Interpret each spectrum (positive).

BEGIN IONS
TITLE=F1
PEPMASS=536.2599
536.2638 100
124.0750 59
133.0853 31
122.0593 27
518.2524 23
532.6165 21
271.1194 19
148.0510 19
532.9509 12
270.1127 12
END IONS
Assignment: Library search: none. Ranked ion formulas (unconfirmed): C31H38NO7+ 0.57; C29H39NNaO7+ 0.35. Assuming C31H38NO7+: assigned ions: 518.2524 C31H36NO6+, 270.1127 C16H16NO3+, 124.0750 C7H10NO+, 122.0593 C7H8NO+. Precursor loses H2O to 518.2524. tR 6.1 min.

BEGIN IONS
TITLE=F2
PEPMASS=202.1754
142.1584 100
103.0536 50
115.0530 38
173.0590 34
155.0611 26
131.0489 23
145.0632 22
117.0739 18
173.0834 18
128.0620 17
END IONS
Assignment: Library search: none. Formula: undetermined. tR 6.2 min.

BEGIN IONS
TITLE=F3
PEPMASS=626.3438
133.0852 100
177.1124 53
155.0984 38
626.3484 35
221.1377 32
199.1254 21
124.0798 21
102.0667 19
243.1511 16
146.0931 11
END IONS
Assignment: Tentative composition C30H53NNaO11+. This ion alone may not settle the call. tR 6.2 min.

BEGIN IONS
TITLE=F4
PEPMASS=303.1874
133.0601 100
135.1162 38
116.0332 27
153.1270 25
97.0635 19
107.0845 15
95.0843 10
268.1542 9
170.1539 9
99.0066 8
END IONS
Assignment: Likely formula C14H26N2O5 ([M+H]+, ion C14H27N2O5+). This scan alone may not settle the call. tR 6.4 min.

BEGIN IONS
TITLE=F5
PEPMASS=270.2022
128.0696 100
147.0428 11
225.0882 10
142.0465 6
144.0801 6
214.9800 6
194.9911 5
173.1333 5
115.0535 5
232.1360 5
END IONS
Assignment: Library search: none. Ranked ion formulas (unconfirmed): C15H28NO3+ 0.26. tR 6.7 min.

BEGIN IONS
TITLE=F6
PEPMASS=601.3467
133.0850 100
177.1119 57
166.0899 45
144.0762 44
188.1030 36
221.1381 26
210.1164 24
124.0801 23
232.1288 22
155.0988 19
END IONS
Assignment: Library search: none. Ranked ion formulas (unconfirmed): C31H54O9P+ 0.24. tR 6.7 min.

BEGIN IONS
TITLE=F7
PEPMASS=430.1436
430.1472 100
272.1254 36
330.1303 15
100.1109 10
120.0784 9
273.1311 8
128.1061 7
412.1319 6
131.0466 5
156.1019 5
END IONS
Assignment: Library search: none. Ranked ion formulas (unconfirmed): C17H24N3O10+ 0.40. Precursor loses H2O to 412.1319. Fragments with one fitting formula: 100.1109 C6H14N+. tR 6.9 min.

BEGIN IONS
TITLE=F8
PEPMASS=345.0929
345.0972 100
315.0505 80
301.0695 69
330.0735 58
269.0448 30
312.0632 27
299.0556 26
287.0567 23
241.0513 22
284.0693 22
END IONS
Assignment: Peaks explained: 315.0505 C16H11O7+, 301.0695 C16H13O6+, 299.0556 C16H11O6+, 269.0448 C15H9O5+. Likely formula C18H16O7 ([M+H]+, ion C18H17O7+). tR 7.1 min.

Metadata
Organism: Photorhabdus or Xenorhabdus
Acquired on: impact
Preparation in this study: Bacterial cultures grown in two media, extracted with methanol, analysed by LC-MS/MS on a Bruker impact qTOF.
Material: bacterial culture extract
Extract: methanol
Method: Bruker impact qTOF LC-MS/MS
Dataset: PhotoXeno Thai screen
Tags: Thailand, Bacteria, Xenorhabdus, Photorhabdus
Accession: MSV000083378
